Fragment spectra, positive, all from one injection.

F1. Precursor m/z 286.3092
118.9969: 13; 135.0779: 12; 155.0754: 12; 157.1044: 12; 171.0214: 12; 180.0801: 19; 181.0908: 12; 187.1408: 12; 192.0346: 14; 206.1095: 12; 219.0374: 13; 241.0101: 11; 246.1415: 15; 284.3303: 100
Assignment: Best ion formula, uncertain: C18H40NO+. Much of the strong signal is not assigned to this ion. Retention 424 s.

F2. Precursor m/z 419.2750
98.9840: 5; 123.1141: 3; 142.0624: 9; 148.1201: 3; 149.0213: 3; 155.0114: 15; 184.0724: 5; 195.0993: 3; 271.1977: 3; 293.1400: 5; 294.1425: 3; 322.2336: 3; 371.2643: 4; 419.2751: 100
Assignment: No formula scored well. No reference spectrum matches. Retention 428 s.

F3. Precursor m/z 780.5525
146.0924: 5; 146.9816: 5; 167.0749: 5; 184.0720: 100 = C5H15NO4P+; 185.0796: 6 = C9H13O4+; 307.3216: 6; 403.2692: 6; 575.5010: 7 = C37H67O4+; 597.4791: 7; 599.4792: 5; 642.6120: 5; 721.4775: 15 = C41H70O8P+ (C3H9N lost); 723.4805: 13 = C40H70NO8P+•; 780.5465: 7 = C44H79NO8P+ precursor
Assignment: C44H79NO8P+; most likely C44H78NO8P as [M+H]+. No structure assigned. Class: Glycerophospholipids. (p = 0.82). Retention 444 s.

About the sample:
Organism: Homo sapiens
MS platform: maXis
This injection: clinical group: cystic fibrosis; treatment: uncultured sputum; material: cystic fibrosis sputum
Data set: WinCF pH Experiment Dec 2015
Keywords: Cystic Fibrosis
